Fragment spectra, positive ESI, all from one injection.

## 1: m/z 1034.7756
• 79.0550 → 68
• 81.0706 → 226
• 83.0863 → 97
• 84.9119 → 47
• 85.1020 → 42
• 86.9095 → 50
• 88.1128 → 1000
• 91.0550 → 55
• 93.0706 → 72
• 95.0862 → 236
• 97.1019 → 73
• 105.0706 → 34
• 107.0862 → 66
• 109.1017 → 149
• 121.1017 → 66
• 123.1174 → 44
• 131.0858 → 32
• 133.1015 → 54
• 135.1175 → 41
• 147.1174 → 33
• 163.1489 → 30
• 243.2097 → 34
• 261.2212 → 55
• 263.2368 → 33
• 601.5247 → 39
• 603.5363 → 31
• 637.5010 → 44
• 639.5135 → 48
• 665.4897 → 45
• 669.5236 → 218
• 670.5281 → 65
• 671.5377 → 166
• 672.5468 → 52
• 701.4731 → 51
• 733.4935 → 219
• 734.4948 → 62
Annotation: Fragments with one fitting formula: 133.1015 C10H13+, 121.1017 C9H13+, 109.1017 C8H13+, 107.0862 C8H11+, 97.1019 C7H13+, 95.0862 C7H11+, 93.0706 C7H9+, 91.0550 C7H7+, 88.1128 C5H14N+, 83.0863 C6H11+, 81.0706 C6H9+, 79.0550 C6H7+. Retention time: 15.6 min.

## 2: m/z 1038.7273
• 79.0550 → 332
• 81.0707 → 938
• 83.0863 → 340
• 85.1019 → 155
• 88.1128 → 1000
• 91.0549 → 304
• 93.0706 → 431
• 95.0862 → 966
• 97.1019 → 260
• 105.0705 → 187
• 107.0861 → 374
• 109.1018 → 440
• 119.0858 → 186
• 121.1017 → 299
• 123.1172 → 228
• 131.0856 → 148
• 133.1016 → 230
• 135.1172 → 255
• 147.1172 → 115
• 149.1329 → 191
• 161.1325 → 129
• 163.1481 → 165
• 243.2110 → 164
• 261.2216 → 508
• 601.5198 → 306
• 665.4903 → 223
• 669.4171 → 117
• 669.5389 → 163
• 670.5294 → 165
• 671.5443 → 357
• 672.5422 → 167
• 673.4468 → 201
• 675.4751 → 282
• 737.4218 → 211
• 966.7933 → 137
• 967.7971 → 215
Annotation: Fragments with one fitting formula: 161.1325 C12H17+, 149.1329 C11H17+, 147.1172 C11H15+, 135.1172 C10H15+, 133.1016 C10H13+, 131.0856 C10H11+, 123.1172 C9H15+, 121.1017 C9H13+, 119.0858 C9H11+, 109.1018 C8H13+, 107.0861 C8H11+, 105.0705 C8H9+, 97.1019 C7H13+, 95.0862 C7H11+, 93.0706 C7H9+, 91.0549 C7H7+, 88.1128 C5H14N+, 85.1019 C6H13+, 83.0863 C6H11+, 81.0707 C6H9+, 79.0550 C6H7+. Retention time: 15.7 min.

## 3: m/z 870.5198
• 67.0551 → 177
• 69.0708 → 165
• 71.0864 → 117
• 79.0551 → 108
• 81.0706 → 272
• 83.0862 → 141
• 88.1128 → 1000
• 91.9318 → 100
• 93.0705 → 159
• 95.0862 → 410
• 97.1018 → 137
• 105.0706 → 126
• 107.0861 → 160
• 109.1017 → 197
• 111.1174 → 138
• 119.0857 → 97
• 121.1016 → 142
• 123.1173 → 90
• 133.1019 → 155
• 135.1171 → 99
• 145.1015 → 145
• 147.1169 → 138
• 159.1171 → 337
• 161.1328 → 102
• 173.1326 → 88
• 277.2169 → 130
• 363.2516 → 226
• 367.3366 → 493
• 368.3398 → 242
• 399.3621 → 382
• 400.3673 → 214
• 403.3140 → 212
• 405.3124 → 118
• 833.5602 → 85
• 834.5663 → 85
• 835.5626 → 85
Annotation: Fragments with one fitting formula: 173.1326 C13H17+, 161.1328 C12H17+, 159.1171 C12H15+, 147.1169 C11H15+, 145.1015 C11H13+, 135.1171 C10H15+, 133.1019 C10H13+, 123.1173 C9H15+, 121.1016 C9H13+, 119.0857 C9H11+, 111.1174 C8H15+, 109.1017 C8H13+, 107.0861 C8H11+, 105.0706 C8H9+, 97.1018 C7H13+, 95.0862 C7H11+, 93.0705 C7H9+, 88.1128 C5H14N+, 83.0862 C6H11+, 81.0706 C6H9+, 79.0551 C6H7+, 71.0864 C5H11+, 69.0708 C5H9+, 67.0551 C5H7+. Retention time: 15.7 min.

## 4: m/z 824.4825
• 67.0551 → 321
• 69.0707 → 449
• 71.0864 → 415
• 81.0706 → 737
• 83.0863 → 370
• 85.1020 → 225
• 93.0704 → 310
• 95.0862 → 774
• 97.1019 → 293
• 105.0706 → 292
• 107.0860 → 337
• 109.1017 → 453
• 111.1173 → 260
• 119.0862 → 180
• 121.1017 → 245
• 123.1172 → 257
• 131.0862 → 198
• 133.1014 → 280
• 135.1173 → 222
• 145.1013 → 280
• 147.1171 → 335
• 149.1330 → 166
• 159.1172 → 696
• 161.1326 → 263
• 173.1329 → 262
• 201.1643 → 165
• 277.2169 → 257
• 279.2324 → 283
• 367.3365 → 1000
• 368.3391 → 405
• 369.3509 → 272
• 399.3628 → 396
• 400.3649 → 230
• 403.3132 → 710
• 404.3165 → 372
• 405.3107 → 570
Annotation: Fragments with one fitting formula: 173.1329 C13H17+, 161.1326 C12H17+, 159.1172 C12H15+, 149.1330 C11H17+, 147.1171 C11H15+, 145.1013 C11H13+, 135.1173 C10H15+, 133.1014 C10H13+, 131.0862 C10H11+, 123.1172 C9H15+, 121.1017 C9H13+, 119.0862 C9H11+, 111.1173 C8H15+, 109.1017 C8H13+, 107.0860 C8H11+, 105.0706 C8H9+, 97.1019 C7H13+, 95.0862 C7H11+, 93.0704 C7H9+, 85.1020 C6H13+, 83.0863 C6H11+, 81.0706 C6H9+, 71.0864 C5H11+, 69.0707 C5H9+, 67.0551 C5H7+. Retention time: 15.7 min.

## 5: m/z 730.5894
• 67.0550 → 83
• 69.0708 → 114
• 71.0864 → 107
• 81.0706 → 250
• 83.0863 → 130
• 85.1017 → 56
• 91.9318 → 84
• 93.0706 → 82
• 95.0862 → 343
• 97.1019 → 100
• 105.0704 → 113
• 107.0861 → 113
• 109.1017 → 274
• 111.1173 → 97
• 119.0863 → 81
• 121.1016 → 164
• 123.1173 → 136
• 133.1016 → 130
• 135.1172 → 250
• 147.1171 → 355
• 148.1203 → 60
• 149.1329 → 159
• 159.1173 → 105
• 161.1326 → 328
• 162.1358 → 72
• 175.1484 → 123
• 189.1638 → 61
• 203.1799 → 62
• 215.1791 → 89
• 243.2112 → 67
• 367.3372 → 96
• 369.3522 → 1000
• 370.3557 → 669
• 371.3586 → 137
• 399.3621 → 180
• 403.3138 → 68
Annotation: Fragments with one fitting formula: 161.1326 C12H17+, 159.1173 C12H15+, 149.1329 C11H17+, 147.1171 C11H15+, 135.1172 C10H15+, 133.1016 C10H13+, 123.1173 C9H15+, 121.1016 C9H13+, 119.0863 C9H11+, 111.1173 C8H15+, 109.1017 C8H13+, 107.0861 C8H11+, 105.0704 C8H9+, 97.1019 C7H13+, 95.0862 C7H11+, 93.0706 C7H9+, 85.1017 C6H13+, 83.0863 C6H11+, 81.0706 C6H9+, 71.0864 C5H11+, 69.0708 C5H9+, 67.0550 C5H7+. Retention time: 15.7 min.

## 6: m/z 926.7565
• 67.0551 → 629 C5H7+
• 69.0707 → 386 C5H9+
• 71.0863 → 248 C5H11+
• 74.0972 → 407 C4H12N+
• 79.0550 → 211 C6H7+
• 81.0706 → 1000 C6H9+
• 83.0863 → 360 C6H11+
• 85.1018 → 143 C6H13+
• 88.1128 → 283 C5H14N+
• 91.0550 → 137 C7H7+
• 93.0705 → 316 C7H9+
• 95.0862 → 881 C7H11+
• 97.1020 → 209 C7H13+
• 102.1284 → 339 C6H16N+
• 107.0860 → 178 C8H11+
• 109.1017 → 498 C8H13+
• 119.0862 → 142 C9H11+
• 121.1014 → 260 C9H13+
• 123.1173 → 203 C9H15+
• 133.1016 → 117 C10H13+
• 135.1172 → 164 C10H15+
• 149.1327 → 111 C11H17+
• 184.0735 → 146
• 263.2373 → 102 C18H31O+
• 561.4882 → 481 C36H65O4+
• 562.4933 → 150
• 563.5049 → 383 C36H67O4+
• 575.5063 → 215 C37H67O4+
• 597.4651 → 142
• 627.4803 → 190 C43H63O3+
• 629.4912 → 446
• 630.4957 → 117
• 635.4816 → 111
• 653.4931 → 233 C45H65O3+
• 667.5073 → 583 C46H67O3+
• 668.5139 → 163
Annotation: Ion formula probably C61H100NO5+. This ion alone may not settle the call. Confidence 0.81. Retention time: 15.7 min.

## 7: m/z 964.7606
• 67.0551 → 222 C5H7+
• 69.0707 → 101 C5H9+
• 71.0863 → 58 C5H11+
• 79.0549 → 114 C6H7+
• 81.0707 → 278 C6H9+
• 83.0863 → 102 C6H11+
• 88.1128 → 1000 C5H14N+
• 91.0549 → 83 C7H7+
• 93.0706 → 144 C7H9+
• 95.0862 → 293 C7H11+
• 97.1019 → 71 C7H13+
• 105.0704 → 55 C8H9+
• 107.0861 → 90 C8H11+
• 109.1017 → 126 C8H13+
• 119.0860 → 51 C9H11+
• 121.1016 → 114 C9H13+
• 123.1174 → 55 C9H15+
• 133.1016 → 60 C10H13+
• 135.1170 → 72 C10H15+
• 147.1167 → 51 C11H15+
• 159.1178 → 35
• 161.1328 → 38
• 261.2217 → 41
• 575.5044 → 61
• 599.5061 → 59
• 601.5202 → 125
• 602.5240 → 40
• 603.5365 → 114
• 663.4775 → 57
• 665.4918 → 180 C38H67NO8+•
• 666.4980 → 46
• 667.5075 → 119 C38H69NO8+•
• 668.5129 → 39
• 669.5239 → 41
• 691.5099 → 57
• 879.7456 → 62
Annotation: Ion formula probably C58H103NNaO8+. This ion alone may not settle the call. Confidence 0.67. Retention time: 15.7 min.

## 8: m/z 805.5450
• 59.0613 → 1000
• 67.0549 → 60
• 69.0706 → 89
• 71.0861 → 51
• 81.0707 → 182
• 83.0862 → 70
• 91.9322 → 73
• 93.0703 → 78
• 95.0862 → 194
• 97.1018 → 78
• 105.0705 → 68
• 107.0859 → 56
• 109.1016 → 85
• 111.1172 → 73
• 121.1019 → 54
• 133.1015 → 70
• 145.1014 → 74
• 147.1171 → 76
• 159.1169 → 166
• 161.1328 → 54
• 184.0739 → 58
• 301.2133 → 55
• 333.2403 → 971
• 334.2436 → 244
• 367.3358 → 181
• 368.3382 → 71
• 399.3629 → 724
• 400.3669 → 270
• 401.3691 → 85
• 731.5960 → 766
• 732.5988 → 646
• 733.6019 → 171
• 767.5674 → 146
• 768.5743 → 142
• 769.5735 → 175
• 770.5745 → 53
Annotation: Losses from the precursor: HCl to 769.5735. Fragments with one fitting formula: 161.1328 C12H17+, 159.1169 C12H15+, 147.1171 C11H15+, 145.1014 C11H13+, 133.1015 C10H13+, 121.1019 C9H13+, 111.1172 C8H15+, 109.1016 C8H13+, 107.0859 C8H11+, 105.0705 C8H9+, 97.1018 C7H13+, 95.0862 C7H11+, 93.0703 C7H9+, 83.0862 C6H11+, 81.0707 C6H9+, 71.0861 C5H11+, 69.0706 C5H9+, 67.0549 C5H7+, 59.0613 C2H7N2+. Retention time: 15.7 min.

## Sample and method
Organism: Homo sapiens
Acquired on: Q-Exactive
Preparation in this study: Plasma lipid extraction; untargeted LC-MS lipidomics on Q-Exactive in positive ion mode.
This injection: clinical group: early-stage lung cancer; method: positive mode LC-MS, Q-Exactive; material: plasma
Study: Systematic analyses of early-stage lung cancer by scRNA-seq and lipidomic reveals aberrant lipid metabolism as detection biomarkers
